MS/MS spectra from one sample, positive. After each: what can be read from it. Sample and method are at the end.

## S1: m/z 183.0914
51.022 (25, C4H3+), 52.028 (20), 62.013 (10), 63.023 (100, C5H3+), 65.038 (58, C5H5+), 67.040 (9), 74.015 (12), 75.021 (15), 76.028 (9), 77.038 (63, C6H5+), 88.032 (13), 89.038 (96, C7H5+ loss of C5H6N2), 90.044 (17), 92.049 (7, C6H6N+ loss of C6H5N), 102.044 (7), 113.039 (15, C9H5+ loss of C3H6N2), 114.045 (8), 115.053 (39, C9H7+ loss of C3H4N2), 126.043 (10), 127.054 (11, C10H7+ loss of C2H4N2), 140.049 (41, C10H6N+ loss of C2H5N), 141.061 (7)
Call: [M+H]+ of C12H10N2; best candidate, uncertain: Harman, Cc1nccc2c1[nH]c1ccccc12. (p = 0.53). Elutes at 1.1 min.
Possible structures for C12H10N2 [M+H]+ (probability): Harman, Cc1nccc2c1[nH]c1ccccc12 (53%); Marinoquinoline A, Cc1nc2ccccc2c2cc[nH]c12 (3%); something else (44%)

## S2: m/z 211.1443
51.023 (15, C4H3+), 53.038 (5, C4H5+), 55.053 (4), 57.020 (3), 58.024 (2), 66.044 (4), 68.050 (5, C4H6N+), 69.044 (4), 69.054 (3), 70.065 (100, C4H8N+), 71.069 (6), 77.038 (17, C6H5+), 80.052 (7), 81.056 (3)
Call: Tentatively Cyclo(proline-leucine), CC(C)CC1NC(=O)C2CCCN2C1=O or a related isomer (C11H18N2O2, [M+H]+). (p = 0.51). Elutes at 1.1 min.
Possible structures for C11H18N2O2 [M+H]+ (probability): Cyclo(proline-leucine), CC(C)CC1NC(=O)C2CCCN2C1=O (51%); something else (49%)

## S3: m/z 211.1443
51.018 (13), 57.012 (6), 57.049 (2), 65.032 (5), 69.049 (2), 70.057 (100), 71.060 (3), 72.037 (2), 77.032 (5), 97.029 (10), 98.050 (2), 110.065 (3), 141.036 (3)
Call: Ion formula probably C11H19N2O2+. A better scan would help confirm this. Much of the strong signal is not assigned to this ion. Elutes at 1.2 min.

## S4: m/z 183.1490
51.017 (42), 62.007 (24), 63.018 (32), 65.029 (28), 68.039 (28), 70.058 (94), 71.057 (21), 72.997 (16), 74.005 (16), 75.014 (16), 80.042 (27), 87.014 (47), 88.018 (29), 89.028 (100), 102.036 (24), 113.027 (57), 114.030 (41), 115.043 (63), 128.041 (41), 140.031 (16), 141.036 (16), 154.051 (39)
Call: Ion formula probably C10H19N2O+. A better scan would help confirm this. Much of the strong signal is not assigned to this ion. Elutes at 1.2 min.

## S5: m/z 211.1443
51.024 (8, C4H3+), 53.037 (5, C4H5+), 54.034 (3), 55.050 (3), 56.035 (3), 57.021 (5), 65.036 (8), 66.041 (9), 67.042 (6), 68.049 (10, C4H6N+), 70.065 (100, C4H8N+), 71.072 (4), 77.037 (10, C6H5+), 79.054 (4, C6H7+), 81.055 (5), 82.051 (5), 84.031 (3), 84.975 (2)
Call: Tentatively Cyclo(proline-leucine), CC(C)CC1NC(=O)C2CCCN2C1=O or a related isomer (C11H18N2O2, [M+H]+). (p = 0.50). Elutes at 1.2 min.
Possible structures for C11H18N2O2 [M+H]+ (probability): Cyclo(proline-leucine), CC(C)CC1NC(=O)C2CCCN2C1=O (50%); something else (50%)

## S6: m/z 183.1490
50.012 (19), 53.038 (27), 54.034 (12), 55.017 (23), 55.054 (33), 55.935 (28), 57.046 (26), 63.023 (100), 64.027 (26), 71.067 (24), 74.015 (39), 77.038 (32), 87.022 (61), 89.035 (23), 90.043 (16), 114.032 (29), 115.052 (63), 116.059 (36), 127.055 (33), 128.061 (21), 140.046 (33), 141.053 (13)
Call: Ion formula probably C10H19N2O+. A better scan would help confirm this. Elutes at 1.2 min.

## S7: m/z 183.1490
51.023 (70, C4H3+), 53.035 (81), 61.005 (5), 62.015 (56), 63.020 (35), 65.037 (32, C5H5+), 68.049 (38, C4H6N+), 75.021 (42), 77.038 (73, C6H5+), 78.034 (12, C5H4N+), 87.023 (20), 88.028 (28), 89.039 (100, C7H5+ loss of C3H14N2O), 102.043 (21), 103.056 (11), 113.036 (50), 114.045 (40), 115.052 (41), 126.042 (6), 127.048 (18), 140.046 (55), 154.060 (49)
Call: Likely formula C10H18N2O ([M+H]+, ion C10H19N2O+). A better scan would help confirm this. (p = 0.75). Elutes at 1.2 min.

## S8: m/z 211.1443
51.022 (8, C4H3+), 53.037 (7, C4H5+), 55.020 (6), 57.020 (7), 68.049 (12, C4H6N+), 70.065 (100, C4H8N+), 71.068 (22), 72.044 (5, C3H6NO+), 75.021 (6), 77.036 (9), 80.046 (13), 90.042 (9), 101.042 (4)
Call: Tentatively Cyclo(proline-leucine), CC(C)CC1NC(=O)C2CCCN2C1=O or a related isomer (C11H18N2O2, [M+H]+). (p = 0.51). Elutes at 1.2 min.
Possible structures for C11H18N2O2 [M+H]+ (probability): Cyclo(proline-leucine), CC(C)CC1NC(=O)C2CCCN2C1=O (51%); something else (49%)

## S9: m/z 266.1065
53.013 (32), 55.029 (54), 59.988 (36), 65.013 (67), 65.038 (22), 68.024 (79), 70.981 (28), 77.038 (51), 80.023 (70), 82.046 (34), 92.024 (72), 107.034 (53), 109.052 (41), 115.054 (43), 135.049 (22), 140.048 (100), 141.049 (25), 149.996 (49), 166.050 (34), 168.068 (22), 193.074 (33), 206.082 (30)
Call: Fragments with one fitting formula: 55.029 C2H3N2+, 53.013 C2HN2+. No formula scored well. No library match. Elutes at 1.2 min.

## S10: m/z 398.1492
55.017 (4, C3H3O+), 57.033 (5, C3H5O+), 67.053 (11, C5H7+), 69.034 (4, C4H5O+), 69.972 (7), 107.034 (19), 108.040 (7), 109.049 (6, C3H9O4+), 130.061 (7, C4H8N3O2+), 133.048 (5), 134.045 (100), 135.050 (6), 136.064 (4), 140.025 (4), 149.996 (16), 156.050 (4), 157.057 (4), 165.024 (9), 167.021 (8), 169.019 (5), 182.049 (13), 218.048 (4)
Call: Likely formula C16H23N5O5S ([M+H]+, ion C16H24N5O5S+). (p = 0.80). Elutes at 1.2 min.
Possible structures for C16H23N5O5S [M+H]+ (probability): 2-Methylthioribosyl-trans-zeatin, CSc1nc(NCC=C(C)CO)c2ncn(C3OC(CO)C(O)C3O)c2n1 (14%); C=C(C)CC(O)Nc1nc(SC)nc2c1ncn2C1OC(CO)C(O)C1O (4%); something else (82%)

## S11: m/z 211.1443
52.030 (6), 56.965 (5), 63.024 (11, C5H3+), 65.038 (10, C5H5+), 68.049 (18, C4H6N+), 70.065 (100, C4H8N+), 78.030 (13), 80.051 (13, C5H6N+), 96.043 (11, C5H6NO+), 103.042 (6), 115.054 (11, C9H7+ loss of C2H12N2O2), 121.073 (6)
Call: Likely formula C11H18N2O2 ([M+H]+, ion C11H19N2O2+). (p = 0.76). Elutes at 1.2 min.
Possible structures for C11H18N2O2 [M+H]+ (probability): Cyclo(proline-leucine), CC(C)CC1NC(=O)C2CCCN2C1=O (19%); something else (81%)

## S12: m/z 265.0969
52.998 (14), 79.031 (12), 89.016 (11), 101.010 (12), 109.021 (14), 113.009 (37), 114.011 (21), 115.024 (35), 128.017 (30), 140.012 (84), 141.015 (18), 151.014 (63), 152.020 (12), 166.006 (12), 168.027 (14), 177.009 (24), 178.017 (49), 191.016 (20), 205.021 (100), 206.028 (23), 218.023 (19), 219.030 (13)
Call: Composition C16H13N2O2+; not identified further. A better scan would help confirm this. Much of the strong signal is not assigned to this ion. Elutes at 1.3 min.

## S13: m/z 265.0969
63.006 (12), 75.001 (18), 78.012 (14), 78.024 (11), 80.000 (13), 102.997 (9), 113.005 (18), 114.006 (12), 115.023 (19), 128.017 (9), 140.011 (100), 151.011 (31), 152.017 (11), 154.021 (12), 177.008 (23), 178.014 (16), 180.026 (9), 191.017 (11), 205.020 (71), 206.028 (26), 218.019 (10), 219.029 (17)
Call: Ion formula probably C16H13N2O2+. A better scan would help confirm this. Much of the strong signal is not assigned to this ion. Elutes at 1.3 min.

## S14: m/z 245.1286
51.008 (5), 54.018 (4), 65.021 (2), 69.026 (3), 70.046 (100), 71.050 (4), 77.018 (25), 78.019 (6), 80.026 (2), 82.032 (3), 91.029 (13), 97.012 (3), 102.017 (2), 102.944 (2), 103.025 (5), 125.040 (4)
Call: Ion formula probably C14H17N2O2+. A better scan would help confirm this. Much of the strong signal is not assigned to this ion. Elutes at 1.3 min.

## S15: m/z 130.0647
50.001 (29, C3N+ loss of C6H8), 51.009 (100), 52.011 (6), 61.999 (2), 63.004 (2), 64.013 (2), 73.995 (22), 75.000 (8), 77.018 (7), 78.023 (5)
Call: Likely Quinoline, c1ccc2ncccc2c1 (C9H7N, [M+H]+). (p = 0.74). Elutes at 1.3 min.
Possible structures for C9H7N [M+H]+ (probability): Quinoline, c1ccc2ncccc2c1 (74%); Isoquinoline, c1ccc2cnccc2c1 (6%); something else (20%)

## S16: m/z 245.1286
51.020 (14), 54.034 (6, C3H4N+), 55.018 (10, C3H3O+), 63.021 (4, C5H3+), 65.038 (9, C5H5+), 68.049 (24, C4H6N+), 70.065 (100, C4H8N+), 77.038 (57, C6H5+), 78.041 (5), 91.051 (16, C2H7N2O2+), 97.075 (3), 103.051 (8, C3H7N2O2+), 104.056 (5), 118.064 (5, C8H8N+), 133.063 (3)
Call: Tentatively cyclo(L-Phe-D-Pro), O=C1NC(Cc2ccccc2)C(=O)N2CCCC12 or a related isomer (C14H16N2O2, [M+H]+). (p = 0.69). Elutes at 1.3 min.
Possible structures for C14H16N2O2 [M+H]+ (probability): cyclo(L-Phe-D-Pro), O=C1NC(Cc2ccccc2)C(=O)N2CCCC12 (69%); something else (31%)

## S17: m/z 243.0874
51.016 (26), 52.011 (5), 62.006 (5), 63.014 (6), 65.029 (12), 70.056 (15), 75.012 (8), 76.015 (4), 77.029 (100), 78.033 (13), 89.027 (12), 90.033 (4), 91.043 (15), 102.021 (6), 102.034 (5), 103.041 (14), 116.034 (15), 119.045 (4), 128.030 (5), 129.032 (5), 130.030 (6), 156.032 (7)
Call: Composition C12H11N4O2+; not identified further. A better scan would help confirm this. Much of the strong signal is not assigned to this ion. Elutes at 1.3 min.

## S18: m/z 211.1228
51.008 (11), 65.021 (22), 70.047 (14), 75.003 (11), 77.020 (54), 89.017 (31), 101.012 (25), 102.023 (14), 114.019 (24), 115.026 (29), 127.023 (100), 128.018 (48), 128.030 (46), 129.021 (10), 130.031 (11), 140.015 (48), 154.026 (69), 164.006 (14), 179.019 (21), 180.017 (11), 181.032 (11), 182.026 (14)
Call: Composition C14H15N2+; not identified further. A better scan would help confirm this. Much of the strong signal is not assigned to this ion. Elutes at 1.3 min.

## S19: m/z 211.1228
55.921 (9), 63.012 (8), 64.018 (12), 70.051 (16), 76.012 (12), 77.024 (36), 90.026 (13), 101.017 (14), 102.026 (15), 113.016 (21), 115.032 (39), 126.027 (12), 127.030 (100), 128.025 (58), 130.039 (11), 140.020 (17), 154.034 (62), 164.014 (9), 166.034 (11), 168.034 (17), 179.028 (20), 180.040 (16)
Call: Composition C14H15N2+; not identified further. A better scan would help confirm this. Much of the strong signal is not assigned to this ion. Elutes at 1.3 min.

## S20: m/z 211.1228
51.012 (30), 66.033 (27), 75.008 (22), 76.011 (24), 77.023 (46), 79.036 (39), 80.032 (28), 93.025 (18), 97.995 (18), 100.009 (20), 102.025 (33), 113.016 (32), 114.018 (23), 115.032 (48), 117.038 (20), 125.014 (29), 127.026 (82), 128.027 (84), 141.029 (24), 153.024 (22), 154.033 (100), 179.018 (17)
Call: Composition C14H15N2+; not identified further. A better scan would help confirm this. Much of the strong signal is not assigned to this ion. Elutes at 1.4 min.

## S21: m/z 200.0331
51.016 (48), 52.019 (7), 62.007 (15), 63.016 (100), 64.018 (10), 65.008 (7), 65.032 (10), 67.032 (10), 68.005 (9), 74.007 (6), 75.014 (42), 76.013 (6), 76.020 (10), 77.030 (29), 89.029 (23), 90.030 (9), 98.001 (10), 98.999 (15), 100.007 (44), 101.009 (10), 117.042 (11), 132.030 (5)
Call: Ion formula probably C11H6NO3+. A better scan would help confirm this. Much of the strong signal is not assigned to this ion. Elutes at 1.4 min.

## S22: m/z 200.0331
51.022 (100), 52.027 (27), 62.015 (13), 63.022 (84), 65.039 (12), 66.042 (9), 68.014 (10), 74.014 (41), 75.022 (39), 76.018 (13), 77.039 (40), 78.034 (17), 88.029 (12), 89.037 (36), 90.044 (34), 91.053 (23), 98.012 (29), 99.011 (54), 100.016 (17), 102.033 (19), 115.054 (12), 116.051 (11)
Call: Likely formula C11H5NO3 ([M+H]+, ion C11H6NO3+). Elutes at 1.4 min.

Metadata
Source: Antarctic bacteria
Mass spectrometer: Agilent QTOF
Preparation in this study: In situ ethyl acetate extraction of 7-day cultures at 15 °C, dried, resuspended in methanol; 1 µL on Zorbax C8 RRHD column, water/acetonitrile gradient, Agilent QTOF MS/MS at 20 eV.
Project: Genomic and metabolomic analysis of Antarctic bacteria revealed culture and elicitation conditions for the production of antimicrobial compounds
